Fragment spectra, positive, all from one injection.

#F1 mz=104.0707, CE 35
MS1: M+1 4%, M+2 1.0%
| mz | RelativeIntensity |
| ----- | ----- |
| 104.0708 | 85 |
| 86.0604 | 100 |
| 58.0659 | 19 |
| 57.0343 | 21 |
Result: Tentatively 3-aminoisobutanoic acid, CC(CN)C(=O)O (C4H9NO2, [M+H]+). Confidence 0.62. Observed at 1118 s.
Chance of each structure for C4H9NO2 [M+H]+: 0.62 3-aminoisobutanoic acid, CC(CN)C(=O)O | 0.38 other
Peak formulas, by exact mass: 57.0343 C3H5O+ | 58.0659 C3H8N+ | 86.0604 C4H8NO+ | 104.0708 C4H10NO2+ (precursor)

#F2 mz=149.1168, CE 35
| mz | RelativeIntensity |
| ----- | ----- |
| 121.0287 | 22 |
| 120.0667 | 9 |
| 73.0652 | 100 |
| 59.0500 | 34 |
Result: Ion formula C7H17O3+; adduct and structure open. A better scan would help confirm this. Confidence 0.96. The spectrum may be mixed. Observed at 1121 s.
Peak formulas, by exact mass: 59.0500 C3H7O+ | 73.0652 C4H9O+

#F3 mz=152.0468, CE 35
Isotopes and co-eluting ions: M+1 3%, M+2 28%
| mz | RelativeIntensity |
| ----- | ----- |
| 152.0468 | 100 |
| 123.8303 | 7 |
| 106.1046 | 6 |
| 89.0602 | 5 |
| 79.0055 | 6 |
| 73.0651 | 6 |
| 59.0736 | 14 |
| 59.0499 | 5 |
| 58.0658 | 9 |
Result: Likely formula C6H11NO ([M+K]+, ion C6H11KNO+). Another ion of the same compound would help confirm this. Confidence 0.72. Observed at 1125 s.
Peak formulas, by exact mass: 58.0658 C3H8N+ | 59.0499 C3H7O+ | 73.0651 C4H9O+ | 152.0468 C6H11KNO+ (precursor)

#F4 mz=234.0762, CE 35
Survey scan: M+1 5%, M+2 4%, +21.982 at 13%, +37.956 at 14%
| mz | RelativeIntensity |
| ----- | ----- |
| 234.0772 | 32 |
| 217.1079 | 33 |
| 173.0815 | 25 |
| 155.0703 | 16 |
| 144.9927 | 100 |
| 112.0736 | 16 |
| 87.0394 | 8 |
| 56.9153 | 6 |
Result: Tentatively C[N+](C)(CCO)CCCS(=O)(=O)[O-] (C7H17NO4S, [M+Na]+). Class: Organic sulfonic acids and derivatives. Confidence 0.59. Observed at 1129 s.
Chance of each structure for C7H17NO4S [M+Na]+: 0.59 C[N+](C)(CCO)CCCS(=O)(=O)[O-] | 0.41 other
Peak formulas, by exact mass: 112.0736 C4H11NNaO+ | 144.9927 C3H6NaO3S+ | 234.0772 C7H17NNaO4S+ (precursor)

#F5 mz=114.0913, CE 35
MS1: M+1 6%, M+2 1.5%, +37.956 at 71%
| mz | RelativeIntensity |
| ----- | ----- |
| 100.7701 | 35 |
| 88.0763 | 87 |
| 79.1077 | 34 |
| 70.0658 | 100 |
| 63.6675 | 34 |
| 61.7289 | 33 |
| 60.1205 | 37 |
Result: Tentative composition C6H12NO+. Confidence 0.55. Observed at 1132 s.
Chance of each structure for C6H11NO [M+H]+: 0.26 2,4,5-trimethyl-2,5-dihydro-1,3-oxazole, CC1=NC(C)OC1C | 0.74 other
Peak formulas, by exact mass: 70.0658 C4H8N+ | 88.0763 C4H10NO+

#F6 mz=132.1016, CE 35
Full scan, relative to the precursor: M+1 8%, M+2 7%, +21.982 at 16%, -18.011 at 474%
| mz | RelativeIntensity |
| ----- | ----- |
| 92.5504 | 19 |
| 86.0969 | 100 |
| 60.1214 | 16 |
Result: Likely formula C6H13NO2 ([M+H]+, ion C6H14NO2+). Class: Carboxylic acids and derivatives. A better scan would help confirm this. Confidence 0.92. Observed at 1136 s.
Chance of each structure for C6H13NO2 [M+H]+: 0.40 Isoleucine, CCC(C)C(N)C(=O)O | 0.11 Leucine, CC(C)CC(N)C(=O)O | 0.04 Norleucine, CCCCC(N)C(=O)O | 0.45 other
Peak formulas, by exact mass: 86.0969 C5H12N+

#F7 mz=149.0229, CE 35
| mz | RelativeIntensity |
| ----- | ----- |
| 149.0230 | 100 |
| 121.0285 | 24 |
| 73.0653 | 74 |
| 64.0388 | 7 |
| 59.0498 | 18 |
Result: Ion formula C8H5O3+; adduct and structure open. A better scan would help confirm this. The spectrum may be mixed. Observed at 1136 s.

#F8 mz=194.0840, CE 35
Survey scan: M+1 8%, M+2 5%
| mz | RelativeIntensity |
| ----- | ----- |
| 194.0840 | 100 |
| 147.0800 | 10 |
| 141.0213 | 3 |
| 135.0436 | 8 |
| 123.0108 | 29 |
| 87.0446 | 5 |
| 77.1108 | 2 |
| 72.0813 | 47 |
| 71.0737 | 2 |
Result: Tentative composition C7H16NO3S+. Confidence 0.77. Observed at 1139 s.
Peak formulas, by exact mass: 72.0813 C4H10N+ | 87.0446 C4H7O2+ | 123.0108 C3H7O3S+ | 194.0840 C7H16NO3S+ (precursor)

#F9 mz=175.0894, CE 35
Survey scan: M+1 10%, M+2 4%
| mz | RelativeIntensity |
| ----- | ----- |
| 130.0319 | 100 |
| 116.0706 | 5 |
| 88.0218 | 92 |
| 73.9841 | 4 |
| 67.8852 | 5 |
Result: Tentatively N,N-dimethylmorpholine-4-carbothioamide, CN(C)C(=S)N1CCOCC1 (C7H14N2OS, [M+H]+). Confidence 0.59. Observed at 1140 s.
Chance of each structure for C7H14N2OS [M+H]+: 0.59 N,N-dimethylmorpholine-4-carbothioamide, CN(C)C(=S)N1CCOCC1 | 0.41 other
Peak formulas, by exact mass: 88.0218 C3H6NS+ | 130.0319 C5H8NOS+

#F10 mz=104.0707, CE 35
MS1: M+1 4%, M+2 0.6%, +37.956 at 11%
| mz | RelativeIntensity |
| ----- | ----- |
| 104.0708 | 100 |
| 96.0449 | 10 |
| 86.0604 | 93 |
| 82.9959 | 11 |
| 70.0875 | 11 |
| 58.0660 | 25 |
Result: Likely formula C4H9NO2 ([M+H]+, ion C4H10NO2+). A better scan would help confirm this. Confidence 0.72. Observed at 1143 s.
Chance of each structure for C4H9NO2 [M+H]+: 0.29 3-aminoisobutanoic acid, CC(CN)C(=O)O | 0.03 3-Aminobutanoic acid, CC(N)CC(=O)O | 0.03 3-amino-1-hydroxybutan-2-one, CC(N)C(=O)CO | 0.65 other
Peak formulas, by exact mass: 58.0660 C3H8N+ | 86.0604 C4H8NO+ | 104.0708 C4H10NO2+ (precursor)

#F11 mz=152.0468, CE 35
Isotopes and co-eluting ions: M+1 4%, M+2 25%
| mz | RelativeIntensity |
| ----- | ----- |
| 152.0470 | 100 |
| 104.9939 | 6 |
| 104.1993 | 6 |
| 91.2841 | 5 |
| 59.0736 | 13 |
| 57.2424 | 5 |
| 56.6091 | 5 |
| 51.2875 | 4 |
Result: Tentative composition C6H11KNO+. Another ion of the same compound would help confirm this. Observed at 1150 s.

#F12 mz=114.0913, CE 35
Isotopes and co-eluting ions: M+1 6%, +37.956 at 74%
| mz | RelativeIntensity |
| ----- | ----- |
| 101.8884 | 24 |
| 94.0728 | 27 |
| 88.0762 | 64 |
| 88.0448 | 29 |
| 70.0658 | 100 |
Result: Tentative composition C6H12NO+. Confidence 0.55. Observed at 1154 s.
Chance of each structure for C6H11NO [M+H]+: 0.24 2,4,5-trimethyl-2,5-dihydro-1,3-oxazole, CC1=NC(C)OC1C | 0.76 other
Peak formulas, by exact mass: 70.0658 C4H8N+ | 88.0762 C4H10NO+

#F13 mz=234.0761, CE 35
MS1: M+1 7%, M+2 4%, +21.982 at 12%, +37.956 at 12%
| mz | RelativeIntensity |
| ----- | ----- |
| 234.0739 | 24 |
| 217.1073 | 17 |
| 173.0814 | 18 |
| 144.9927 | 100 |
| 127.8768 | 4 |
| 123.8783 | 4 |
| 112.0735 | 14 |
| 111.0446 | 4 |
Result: Tentatively C[N+](C)(CCO)CCCS(=O)(=O)[O-] (C7H17NO4S, [M+Na]+). Class: Organic sulfonic acids and derivatives. Confidence 0.59. Observed at 1154 s.
Chance of each structure for C7H17NO4S [M+Na]+: 0.59 C[N+](C)(CCO)CCCS(=O)(=O)[O-] | 0.41 other
Peak formulas, by exact mass: 111.0446 C6H7O2+ | 112.0735 C4H11NNaO+ | 144.9927 C3H6NaO3S+

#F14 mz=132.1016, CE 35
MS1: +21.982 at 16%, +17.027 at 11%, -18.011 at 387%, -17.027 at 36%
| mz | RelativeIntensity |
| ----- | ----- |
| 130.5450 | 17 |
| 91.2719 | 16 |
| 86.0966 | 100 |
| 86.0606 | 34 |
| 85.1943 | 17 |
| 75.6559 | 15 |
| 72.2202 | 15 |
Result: Likely formula C6H13NO2 ([M+H]+, ion C6H14NO2+). Confidence 0.97. Observed at 1157 s.
Chance of each structure for C6H13NO2 [M+H]+: 0.24 Leucine, CC(C)CC(N)C(=O)O | 0.06 Isoleucine, CCC(C)C(N)C(=O)O | 0.70 other
Peak formulas, by exact mass: 86.0606 C4H8NO+ | 86.0966 C5H12N+

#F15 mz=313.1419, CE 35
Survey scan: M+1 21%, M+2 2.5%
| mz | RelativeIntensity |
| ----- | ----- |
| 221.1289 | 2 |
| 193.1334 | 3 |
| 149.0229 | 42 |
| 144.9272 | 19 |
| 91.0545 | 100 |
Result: Likely Benzyl butyl phthalate, CCCCOC(=O)c1ccccc1C(=O)OCc1ccccc1 or a close isomer (C19H20O4, [M+H]+). Class: Benzene and substituted derivatives. Confidence 0.85. Observed at 1158 s.
Chance of each structure for C19H20O4 [M+H]+: 0.85 Benzyl butyl phthalate, CCCCOC(=O)c1ccccc1C(=O)OCc1ccccc1 | 0.15 other
Peak formulas, by exact mass: 91.0545 C7H7+ | 149.0229 C8H5O3+

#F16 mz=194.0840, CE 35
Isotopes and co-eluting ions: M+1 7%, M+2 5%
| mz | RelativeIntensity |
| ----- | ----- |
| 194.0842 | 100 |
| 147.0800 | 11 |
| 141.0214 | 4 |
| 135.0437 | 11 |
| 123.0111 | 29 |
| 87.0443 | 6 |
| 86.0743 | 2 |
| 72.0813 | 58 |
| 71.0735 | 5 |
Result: Tentative composition C7H16NO3S+. Confidence 0.77. Observed at 1161 s.
Peak formulas, by exact mass: 72.0813 C4H10N+ | 87.0443 C4H7O2+ | 123.0111 C3H7O3S+ | 194.0842 C7H16NO3S+ (precursor)

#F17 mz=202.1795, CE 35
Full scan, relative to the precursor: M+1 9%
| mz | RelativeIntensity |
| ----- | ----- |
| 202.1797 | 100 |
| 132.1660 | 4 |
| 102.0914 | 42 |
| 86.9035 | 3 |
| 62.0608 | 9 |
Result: [M+H]+ of C11H23NO2, probably 4-Hydroxy-1-(2-hydroxyethyl)-2,2,6,6-tetramethylpiperidine, CC1(C)CC(O)CC(C)(C)N1CCO. Confidence 0.77. Observed at 1161 s.
Chance of each structure for C11H23NO2 [M+H]+: 0.77 4-Hydroxy-1-(2-hydroxyethyl)-2,2,6,6-tetramethylpiperidine, CC1(C)CC(O)CC(C)(C)N1CCO | 0.03 1-(methoxymethyl)-2,2,6,6-tetramethylpiperidin-4-ol, COCN1C(C)(C)CC(O)CC1(C)C | 0.20 other
Peak formulas, by exact mass: 62.0608 C2H8NO+ | 102.0914 C5H12NO+ | 202.1797 C11H24NO2+ (precursor)

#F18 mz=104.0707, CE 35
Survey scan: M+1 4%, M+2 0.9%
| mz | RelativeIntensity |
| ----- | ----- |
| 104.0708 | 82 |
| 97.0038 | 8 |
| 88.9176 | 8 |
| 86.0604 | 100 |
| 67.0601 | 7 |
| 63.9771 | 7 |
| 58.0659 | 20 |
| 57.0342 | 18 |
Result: Tentatively 3-aminoisobutanoic acid, CC(CN)C(=O)O (C4H9NO2, [M+H]+). Confidence 0.62. Observed at 1165 s.
Chance of each structure for C4H9NO2 [M+H]+: 0.62 3-aminoisobutanoic acid, CC(CN)C(=O)O | 0.38 other
Peak formulas, by exact mass: 57.0342 C3H5O+ | 58.0659 C3H8N+ | 86.0604 C4H8NO+ | 104.0708 C4H10NO2+ (precursor)

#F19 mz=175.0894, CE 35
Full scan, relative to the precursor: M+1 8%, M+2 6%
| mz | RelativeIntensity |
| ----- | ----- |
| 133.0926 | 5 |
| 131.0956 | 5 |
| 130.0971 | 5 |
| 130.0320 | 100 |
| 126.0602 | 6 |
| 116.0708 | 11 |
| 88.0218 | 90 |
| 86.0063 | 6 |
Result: Tentatively N,N-dimethylmorpholine-4-carbothioamide, CN(C)C(=S)N1CCOCC1 (C7H14N2OS, [M+H]+). Confidence 0.58. Observed at 1165 s.
Chance of each structure for C7H14N2OS [M+H]+: 0.58 N,N-dimethylmorpholine-4-carbothioamide, CN(C)C(=S)N1CCOCC1 | 0.42 other
Peak formulas, by exact mass: 86.0063 C3H4NS+ | 88.0218 C3H6NS+ | 130.0320 C5H8NOS+

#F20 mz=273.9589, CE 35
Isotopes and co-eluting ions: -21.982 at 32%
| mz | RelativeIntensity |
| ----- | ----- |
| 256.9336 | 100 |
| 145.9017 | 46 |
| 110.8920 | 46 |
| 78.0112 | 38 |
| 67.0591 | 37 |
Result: Tentative composition C6H5KNO9+. A better scan would help confirm this. Observed at 1165 s.

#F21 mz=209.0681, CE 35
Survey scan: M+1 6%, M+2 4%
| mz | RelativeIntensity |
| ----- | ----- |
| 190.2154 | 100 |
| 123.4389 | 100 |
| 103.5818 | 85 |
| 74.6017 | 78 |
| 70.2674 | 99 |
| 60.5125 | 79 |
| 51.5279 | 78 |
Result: Tentative composition C8H14KN2O2+. Another ion of the same compound would help confirm this. Much of the strong signal is not assigned to this ion. Observed at 1168 s.

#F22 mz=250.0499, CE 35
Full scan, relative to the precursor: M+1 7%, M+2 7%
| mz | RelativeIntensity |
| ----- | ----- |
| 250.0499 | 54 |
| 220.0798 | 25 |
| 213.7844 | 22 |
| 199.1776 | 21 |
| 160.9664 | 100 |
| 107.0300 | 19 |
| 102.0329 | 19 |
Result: Ion formula C7H17KNO4S+; adduct and structure open. Another ion of the same compound would help confirm this. Observed at 1172 s.

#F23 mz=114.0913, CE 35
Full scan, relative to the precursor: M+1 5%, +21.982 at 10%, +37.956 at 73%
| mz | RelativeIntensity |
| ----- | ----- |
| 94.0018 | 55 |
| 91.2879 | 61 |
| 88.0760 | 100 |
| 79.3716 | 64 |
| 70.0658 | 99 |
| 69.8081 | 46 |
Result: Ion formula C6H12NO+; adduct and structure open. Much of the strong signal is not assigned to this ion. Observed at 1175 s.

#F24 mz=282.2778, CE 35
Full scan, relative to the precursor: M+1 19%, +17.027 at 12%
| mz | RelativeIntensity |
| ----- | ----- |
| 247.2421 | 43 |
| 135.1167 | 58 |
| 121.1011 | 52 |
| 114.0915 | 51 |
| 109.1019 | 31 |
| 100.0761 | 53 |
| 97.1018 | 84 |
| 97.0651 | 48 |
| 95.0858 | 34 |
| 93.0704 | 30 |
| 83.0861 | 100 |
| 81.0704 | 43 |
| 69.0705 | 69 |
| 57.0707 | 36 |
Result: Likely formula C18H35NO ([M+H]+, ion C18H36NO+). Confidence 0.73. Observed at 1176 s.
Peak formulas, by exact mass: 57.0707 C4H9+ | 69.0705 C5H9+ | 81.0704 C6H9+ | 83.0861 C6H11+ | 93.0704 C7H9+ | 95.0858 C7H11+ | 97.0651 C6H9O+ | 97.1018 C7H13+ | 100.0761 C5H10NO+ | 109.1019 C8H13+ | 114.0915 C6H12NO+ | 121.1011 C9H13+ | 135.1167 C10H15+ | 247.2421 C18H31+

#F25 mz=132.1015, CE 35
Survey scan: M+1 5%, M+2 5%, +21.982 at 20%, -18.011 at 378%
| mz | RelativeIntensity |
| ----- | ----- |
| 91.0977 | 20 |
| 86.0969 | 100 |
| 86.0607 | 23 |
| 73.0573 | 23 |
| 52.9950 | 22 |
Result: Likely formula C6H13NO2 ([M+H]+, ion C6H14NO2+). Class: Carboxylic acids and derivatives. Confidence 0.77. Observed at 1179 s.
Chance of each structure for C6H13NO2 [M+H]+: 0.19 Leucine, CC(C)CC(N)C(=O)O | 0.04 Isoleucine, CCC(C)C(N)C(=O)O | 0.77 other
Peak formulas, by exact mass: 86.0607 C4H8NO+ | 86.0969 C5H12N+

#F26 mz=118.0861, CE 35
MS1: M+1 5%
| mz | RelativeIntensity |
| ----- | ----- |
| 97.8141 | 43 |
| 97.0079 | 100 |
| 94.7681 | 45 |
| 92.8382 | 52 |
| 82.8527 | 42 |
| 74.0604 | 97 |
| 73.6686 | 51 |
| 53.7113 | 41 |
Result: Ion formula C5H12NO2+; adduct and structure open. A better scan would help confirm this. Much of the strong signal is not assigned to this ion. Observed at 1179 s.

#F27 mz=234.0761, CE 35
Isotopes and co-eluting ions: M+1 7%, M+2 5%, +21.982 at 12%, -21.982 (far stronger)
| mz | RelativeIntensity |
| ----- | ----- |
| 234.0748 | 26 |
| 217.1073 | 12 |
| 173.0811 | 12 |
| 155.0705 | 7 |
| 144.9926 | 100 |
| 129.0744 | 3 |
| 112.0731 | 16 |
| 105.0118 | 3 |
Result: Tentatively C[N+](C)(CCO)CCCS(=O)(=O)[O-] (C7H17NO4S, [M+Na]+). Class: Organic sulfonic acids and derivatives. Confidence 0.59. Observed at 1183 s.
Chance of each structure for C7H17NO4S [M+Na]+: 0.59 C[N+](C)(CCO)CCCS(=O)(=O)[O-] | 0.41 other
Peak formulas, by exact mass: 112.0731 C4H11NNaO+ | 144.9926 C3H6NaO3S+ | 234.0748 C7H17NNaO4S+ (precursor)

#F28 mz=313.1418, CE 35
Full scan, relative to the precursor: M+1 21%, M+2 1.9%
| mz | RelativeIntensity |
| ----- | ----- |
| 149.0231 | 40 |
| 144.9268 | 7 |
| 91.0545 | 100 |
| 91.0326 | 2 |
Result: Likely Benzyl butyl phthalate, CCCCOC(=O)c1ccccc1C(=O)OCc1ccccc1 or a close isomer (C19H20O4, [M+H]+). Class: Benzene and substituted derivatives. Confidence 0.86. Observed at 1183 s.
Chance of each structure for C19H20O4 [M+H]+: 0.86 Benzyl butyl phthalate, CCCCOC(=O)c1ccccc1C(=O)OCc1ccccc1 | 0.14 other
Peak formulas, by exact mass: 91.0545 C7H7+ | 149.0231 C8H5O3+

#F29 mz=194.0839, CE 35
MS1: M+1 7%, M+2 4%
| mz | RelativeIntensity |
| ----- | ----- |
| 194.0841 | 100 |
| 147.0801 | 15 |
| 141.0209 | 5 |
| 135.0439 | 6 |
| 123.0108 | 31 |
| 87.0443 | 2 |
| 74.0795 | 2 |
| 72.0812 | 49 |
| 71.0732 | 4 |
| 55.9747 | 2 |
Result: Tentative composition C7H16NO3S+. Confidence 0.77. Observed at 1186 s.
Peak formulas, by exact mass: 72.0812 C4H10N+ | 123.0108 C3H7O3S+ | 194.0841 C7H16NO3S+ (precursor)

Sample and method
Sample origin: Mus musculus
Instrument: Thermo Q Exactive Orbitrap
Preparation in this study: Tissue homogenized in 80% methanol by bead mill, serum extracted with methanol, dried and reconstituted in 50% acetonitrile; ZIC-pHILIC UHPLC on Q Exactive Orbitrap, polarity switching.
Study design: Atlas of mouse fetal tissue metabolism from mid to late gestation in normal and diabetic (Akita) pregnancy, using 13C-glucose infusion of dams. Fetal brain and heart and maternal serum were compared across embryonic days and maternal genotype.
Health: normal pregnancy (euglycemic)
Genotype: wild type dam
Time: embryonic day 15
Material: maternal serum
Treatment: 13C-glucose infusion of dam for 3 hours
Dataset: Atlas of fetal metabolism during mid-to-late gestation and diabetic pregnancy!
